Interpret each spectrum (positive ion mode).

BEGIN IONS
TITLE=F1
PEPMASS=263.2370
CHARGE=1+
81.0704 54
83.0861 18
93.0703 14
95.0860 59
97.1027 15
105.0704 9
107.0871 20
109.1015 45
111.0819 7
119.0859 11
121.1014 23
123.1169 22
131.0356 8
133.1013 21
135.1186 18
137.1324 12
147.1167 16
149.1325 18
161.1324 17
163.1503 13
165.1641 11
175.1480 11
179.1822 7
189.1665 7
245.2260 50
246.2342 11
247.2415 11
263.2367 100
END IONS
Ion formula C18H31O+; adduct and structure open. Likely class: Fatty Acyls. Retention 5.5 min.
Peak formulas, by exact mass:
  81.0704 C6H9+ (C12H22O lost)
  83.0861 C6H11+ (C12H20O lost)
  93.0703 C7H9+ (C11H22O lost)
  95.0860 C7H11+ (C11H20O lost)
  105.0704 C8H9+ (C10H22O lost)
  109.1015 C8H13+ (C10H18O lost)
  119.0859 C9H11+ (C9H20O lost)
  121.1014 C9H13+ (C9H18O lost)
  123.1169 C9H15+ (C9H16O lost)
  133.1013 C10H13+ (C8H18O lost)
  137.1324 C10H17+ (C8H14O lost)
  147.1167 C11H15+ (C7H16O lost)
  149.1325 C11H17+ (C7H14O lost)
  161.1324 C12H17+ (C6H14O lost)
  165.1641 C12H21+ (C6H10O lost)
  175.1480 C13H19+ (C5H12O lost)
  246.2342 C18H30+•
  263.2367 precursor

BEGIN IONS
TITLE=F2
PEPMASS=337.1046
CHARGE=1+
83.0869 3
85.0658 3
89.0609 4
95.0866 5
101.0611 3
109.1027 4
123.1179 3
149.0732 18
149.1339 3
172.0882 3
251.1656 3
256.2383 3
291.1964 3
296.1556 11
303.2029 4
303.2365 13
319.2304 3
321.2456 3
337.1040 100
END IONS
Tentative composition C18H18NaO5+. This scan alone may not settle the call. Retention 5.3 min.

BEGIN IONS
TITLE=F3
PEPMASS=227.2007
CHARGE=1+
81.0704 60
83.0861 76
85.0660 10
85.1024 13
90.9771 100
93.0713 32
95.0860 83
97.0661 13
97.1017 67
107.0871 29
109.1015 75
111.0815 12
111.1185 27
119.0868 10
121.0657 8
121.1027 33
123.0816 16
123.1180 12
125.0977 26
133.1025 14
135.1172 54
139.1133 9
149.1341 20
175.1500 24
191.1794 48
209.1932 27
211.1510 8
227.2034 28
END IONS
C14H27O2+; most likely C14H26O2 as [M+H]+. No structure assigned. Retention 5.5 min.
Peak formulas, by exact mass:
  81.0704 C6H9+ (C8H18O2 lost)
  83.0861 C6H11+ (C8H16O2 lost)
  85.1024 C6H13+ (C8H14O2 lost)
  95.0860 C7H11+ (C7H16O2 lost)
  97.1017 C7H13+ (C7H14O2 lost)
  109.1015 C8H13+ (C6H14O2 lost)
  111.0815 C7H11O+ (C7H16O lost)
  119.0868 C9H11+ (C5H16O2 lost)
  123.0816 C8H11O+ (C6H16O lost)
  123.1180 C9H15+ (C5H12O2 lost)
  191.1794 C14H23+ (2 H2O lost)
  227.2034 precursor

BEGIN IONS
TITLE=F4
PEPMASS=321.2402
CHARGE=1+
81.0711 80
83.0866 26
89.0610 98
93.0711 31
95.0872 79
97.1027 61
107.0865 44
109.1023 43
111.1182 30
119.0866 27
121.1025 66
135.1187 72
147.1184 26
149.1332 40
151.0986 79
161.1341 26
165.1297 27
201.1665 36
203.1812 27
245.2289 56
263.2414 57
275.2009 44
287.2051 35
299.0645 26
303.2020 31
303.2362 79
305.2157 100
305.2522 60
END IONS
Low-mass fragments fit 151.0986 C7H11N4+. No formula scored well. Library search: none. Retention 5.4 min.

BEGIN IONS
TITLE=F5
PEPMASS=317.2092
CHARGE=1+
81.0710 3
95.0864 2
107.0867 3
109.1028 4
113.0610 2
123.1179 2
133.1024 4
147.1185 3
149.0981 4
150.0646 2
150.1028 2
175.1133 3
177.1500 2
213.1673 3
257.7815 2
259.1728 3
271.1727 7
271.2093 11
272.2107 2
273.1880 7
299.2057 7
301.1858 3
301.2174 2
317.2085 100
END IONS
Tentative composition C18H30NaO3+. This scan alone may not settle the call. Retention 5.2 min.

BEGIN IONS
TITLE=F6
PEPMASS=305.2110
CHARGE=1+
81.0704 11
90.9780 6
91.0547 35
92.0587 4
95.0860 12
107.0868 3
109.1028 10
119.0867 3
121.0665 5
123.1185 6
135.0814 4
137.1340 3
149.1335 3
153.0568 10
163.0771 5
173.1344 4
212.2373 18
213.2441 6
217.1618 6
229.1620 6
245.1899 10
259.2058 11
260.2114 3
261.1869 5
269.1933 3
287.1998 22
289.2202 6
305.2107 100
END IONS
Ion formula C19H29O3+; adduct and structure open. Retention 5.2 min.

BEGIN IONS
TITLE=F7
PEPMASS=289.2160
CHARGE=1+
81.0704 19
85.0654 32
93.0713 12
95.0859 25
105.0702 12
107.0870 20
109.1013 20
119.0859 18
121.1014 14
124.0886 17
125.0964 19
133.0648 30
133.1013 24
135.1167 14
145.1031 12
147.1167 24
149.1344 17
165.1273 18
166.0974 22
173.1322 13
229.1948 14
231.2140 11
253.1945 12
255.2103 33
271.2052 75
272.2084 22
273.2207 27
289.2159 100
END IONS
Ion formula C19H29O2+; adduct and structure open. Retention 5.4 min.

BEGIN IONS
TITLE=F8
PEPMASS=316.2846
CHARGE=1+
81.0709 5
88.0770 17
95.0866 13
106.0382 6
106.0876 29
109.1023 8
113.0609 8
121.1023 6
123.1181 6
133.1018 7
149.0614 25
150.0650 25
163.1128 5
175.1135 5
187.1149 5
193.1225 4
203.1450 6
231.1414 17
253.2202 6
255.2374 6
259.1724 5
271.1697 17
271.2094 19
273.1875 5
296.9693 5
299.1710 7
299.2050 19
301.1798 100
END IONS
Ion formula C18H38NO3+; adduct and structure open. This scan alone may not settle the call. Some main peaks are unassigned, so the spectrum may be mixed. Retention 5.3 min.

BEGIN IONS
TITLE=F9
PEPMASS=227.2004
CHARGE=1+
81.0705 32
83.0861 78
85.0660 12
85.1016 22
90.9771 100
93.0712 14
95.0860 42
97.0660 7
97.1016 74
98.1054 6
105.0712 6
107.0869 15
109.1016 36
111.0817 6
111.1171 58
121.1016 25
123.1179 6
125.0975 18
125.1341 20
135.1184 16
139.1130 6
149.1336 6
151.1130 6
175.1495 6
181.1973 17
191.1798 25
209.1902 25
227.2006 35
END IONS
C14H27O2+; most likely C14H26O2 as [M+H]+. No structure assigned. Retention 5.4 min.
Peak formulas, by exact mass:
  81.0705 C6H9+ (C8H18O2 lost)
  83.0861 C6H11+ (C8H16O2 lost)
  85.1016 C6H13+ (C8H14O2 lost)
  95.0860 C7H11+ (C7H16O2 lost)
  97.0660 C6H9O+ (C8H18O lost)
  97.1016 C7H13+ (C7H14O2 lost)
  109.1016 C8H13+ (C6H14O2 lost)
  111.0817 C7H11O+ (C7H16O lost)
  111.1171 C8H15+ (C6H12O2 lost)
  121.1016 C9H13+ (C5H14O2 lost)
  123.1179 C9H15+ (C5H12O2 lost)
  139.1130 C9H15O+ (C5H12O lost)
  149.1336 C11H17+ (C3H10O2 lost)
  175.1495 C13H19+ (CH8O2 lost)
  191.1798 C14H23+ (2 H2O lost)
  209.1902 C14H25O+ (H2O lost)
  227.2006 precursor
Structure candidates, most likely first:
  delta-Tetradecalactone, CCCCCCCCCC1CCCC(=O)O1 as [M+H]+: 0.25
  gamma-Tetradecalactone, CCCCCCCCCCC1CCC(=O)O1 as [M+H]+: 0.07
  hydroxytetradecanoate, CCCCCCCCCCCC(O)CC(=O)O as [M+H-H2O]+: 0.06
  something else: 0.62

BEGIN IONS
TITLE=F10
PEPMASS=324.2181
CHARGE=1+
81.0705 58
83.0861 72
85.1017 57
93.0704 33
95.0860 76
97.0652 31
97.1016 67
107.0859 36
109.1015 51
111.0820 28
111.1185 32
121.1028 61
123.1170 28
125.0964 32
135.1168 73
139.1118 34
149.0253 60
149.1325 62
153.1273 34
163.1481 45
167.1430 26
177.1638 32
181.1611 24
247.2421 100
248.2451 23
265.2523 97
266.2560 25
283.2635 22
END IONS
C18H30NO4+; most likely C18H26O4 as [M+NH4]+. No structure assigned. Retention 5.5 min.
Peak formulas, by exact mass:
  81.0705 C6H9+
  83.0861 C6H11+
  85.1017 C6H13+
  93.0704 C7H9+
  95.0860 C7H11+
  97.0652 C6H9O+
  97.1016 C7H13+
  107.0859 C8H11+
  109.1015 C8H13+
  123.1170 C9H15+
  125.0964 C8H13O+ (C10H17NO3 lost)
  135.1168 C10H15+ (C8H15NO4 lost)
  139.1118 C9H15O+ (C9H15NO3 lost)
  149.1325 C11H17+ (C7H13NO4 lost)
  153.1273 C10H17O+ (C8H13NO3 lost)
  163.1481 C12H19+ (C6H11NO4 lost)
  167.1430 C11H19O+ (C7H11NO3 lost)
  177.1638 C13H21+ (C5H9NO4 lost)

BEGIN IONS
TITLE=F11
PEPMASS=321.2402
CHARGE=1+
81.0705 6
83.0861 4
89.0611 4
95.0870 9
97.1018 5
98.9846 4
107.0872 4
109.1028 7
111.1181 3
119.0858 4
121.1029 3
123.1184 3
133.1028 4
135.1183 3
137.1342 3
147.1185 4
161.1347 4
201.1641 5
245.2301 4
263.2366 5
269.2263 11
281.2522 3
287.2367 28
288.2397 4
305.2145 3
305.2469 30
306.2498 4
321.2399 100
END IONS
C18H34NaO3+; most likely C18H34O3 as [M+Na]+. No structure assigned. Retention 5.6 min.

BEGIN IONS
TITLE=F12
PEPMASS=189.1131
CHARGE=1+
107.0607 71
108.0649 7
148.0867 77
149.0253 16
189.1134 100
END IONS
Ion formula C10H13N4+; adduct and structure open. This scan alone may not settle the call. Retention 5.2 min.
Peak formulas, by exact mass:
  107.0607 C6H7N2+ (C4H6N2 lost)
  148.0867 C8H10N3+ (C2H3N lost)
  189.1134 precursor

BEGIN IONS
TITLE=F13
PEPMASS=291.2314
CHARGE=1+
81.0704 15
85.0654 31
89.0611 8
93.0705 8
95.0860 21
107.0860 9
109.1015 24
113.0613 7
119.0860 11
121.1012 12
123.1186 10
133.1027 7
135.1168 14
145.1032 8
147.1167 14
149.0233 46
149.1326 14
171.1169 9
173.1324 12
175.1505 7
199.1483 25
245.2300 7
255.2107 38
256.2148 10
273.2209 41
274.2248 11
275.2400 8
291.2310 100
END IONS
Ion formula C19H31O2+; adduct and structure open. Possibly formed in the source. Retention 5.5 min.

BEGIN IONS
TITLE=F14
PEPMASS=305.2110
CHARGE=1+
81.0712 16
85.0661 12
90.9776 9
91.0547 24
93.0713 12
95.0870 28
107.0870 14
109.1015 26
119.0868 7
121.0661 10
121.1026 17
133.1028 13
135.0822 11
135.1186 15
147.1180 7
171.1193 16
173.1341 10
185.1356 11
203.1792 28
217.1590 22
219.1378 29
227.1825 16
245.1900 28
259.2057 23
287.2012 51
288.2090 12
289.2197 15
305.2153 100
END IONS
Losses from the precursor: H2O to 287.2012, CH2O2 to 259.2057, C2H4O2 to 245.1900. Low-mass fragments fit 109.1015 C8H13+, 91.0547 C7H7+. Often a marker: 91.0547 (benzyl or tropylium); isomers are possible. No formula scored well. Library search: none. Retention 5.3 min.

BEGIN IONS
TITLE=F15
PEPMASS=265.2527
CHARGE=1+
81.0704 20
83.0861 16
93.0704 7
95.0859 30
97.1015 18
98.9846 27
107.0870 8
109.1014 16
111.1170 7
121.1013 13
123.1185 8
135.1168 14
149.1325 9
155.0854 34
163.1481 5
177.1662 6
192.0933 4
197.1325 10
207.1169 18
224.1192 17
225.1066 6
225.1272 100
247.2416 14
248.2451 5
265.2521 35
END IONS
Ion formula C18H33O+; adduct and structure open. Some main peaks are unassigned, so the spectrum may be mixed. Retention 5.4 min.

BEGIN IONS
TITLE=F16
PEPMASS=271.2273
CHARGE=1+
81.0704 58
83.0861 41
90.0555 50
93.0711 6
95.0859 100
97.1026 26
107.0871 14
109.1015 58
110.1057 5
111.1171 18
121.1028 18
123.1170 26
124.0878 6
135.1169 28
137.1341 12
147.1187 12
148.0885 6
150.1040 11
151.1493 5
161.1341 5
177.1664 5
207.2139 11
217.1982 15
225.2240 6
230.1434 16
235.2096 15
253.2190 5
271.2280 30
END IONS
C16H31O3+; most likely C16H30O3 as [M+H]+. No structure assigned. Retention 5.2 min.
Peak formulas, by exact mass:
  81.0704 C6H9+ (C10H22O3 lost)
  83.0861 C6H11+ (C10H20O3 lost)
  93.0711 C7H9+ (C9H22O3 lost)
  95.0859 C7H11+ (C9H20O3 lost)
  109.1015 C8H13+ (C8H18O3 lost)
  111.1171 C8H15+ (C8H16O3 lost)
  123.1170 C9H15+ (C7H16O3 lost)
  135.1169 C10H15+ (C6H16O3 lost)
  151.1493 C11H19+ (C5H12O3 lost)
  271.2280 precursor

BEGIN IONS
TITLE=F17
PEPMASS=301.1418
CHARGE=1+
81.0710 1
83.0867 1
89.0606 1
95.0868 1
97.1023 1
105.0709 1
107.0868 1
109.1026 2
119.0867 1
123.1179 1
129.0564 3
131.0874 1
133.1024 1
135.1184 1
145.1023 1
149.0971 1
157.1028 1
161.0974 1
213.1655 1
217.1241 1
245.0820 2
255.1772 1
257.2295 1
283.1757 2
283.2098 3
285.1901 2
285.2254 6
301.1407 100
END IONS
Tentative composition C16H22NaO4+. This scan alone may not settle the call. Retention 5.4 min.

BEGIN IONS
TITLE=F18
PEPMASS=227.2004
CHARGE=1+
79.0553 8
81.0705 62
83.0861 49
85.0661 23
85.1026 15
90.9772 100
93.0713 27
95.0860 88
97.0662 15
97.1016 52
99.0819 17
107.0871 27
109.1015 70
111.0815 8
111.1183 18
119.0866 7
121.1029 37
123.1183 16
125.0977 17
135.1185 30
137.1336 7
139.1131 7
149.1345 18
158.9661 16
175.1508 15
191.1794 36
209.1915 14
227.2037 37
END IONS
Ion formula C14H27O2+; adduct and structure open. This scan alone may not settle the call. Retention 5.3 min.

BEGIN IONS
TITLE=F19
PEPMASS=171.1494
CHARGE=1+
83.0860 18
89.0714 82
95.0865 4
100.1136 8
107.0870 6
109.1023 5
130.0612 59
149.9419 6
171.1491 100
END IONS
C9H19N2O+; most likely C9H18N2O as [M+H]+. No structure assigned. Retention 5.3 min.
Peak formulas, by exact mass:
  83.0860 C6H11+ (C3H8N2O lost)
  89.0714 C3H9N2O+ (C6H10 lost)
  95.0865 C7H11+ (C2H8N2O lost)
  109.1023 C8H13+ (CH6N2O lost)
  171.1491 precursor
Structure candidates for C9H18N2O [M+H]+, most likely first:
  1-Cyclohexyl-3-ethylurea, CCNC(=O)NC1CCCCC1: 0.12
  something else: 0.88

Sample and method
Listed for the study as a whole: Homo sapiens, environmental samples
Mass spectrometer: Orbitrap (Q-Exactive)
Preparation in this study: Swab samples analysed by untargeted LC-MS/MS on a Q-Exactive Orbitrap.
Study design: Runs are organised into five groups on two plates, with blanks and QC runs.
Material: swab
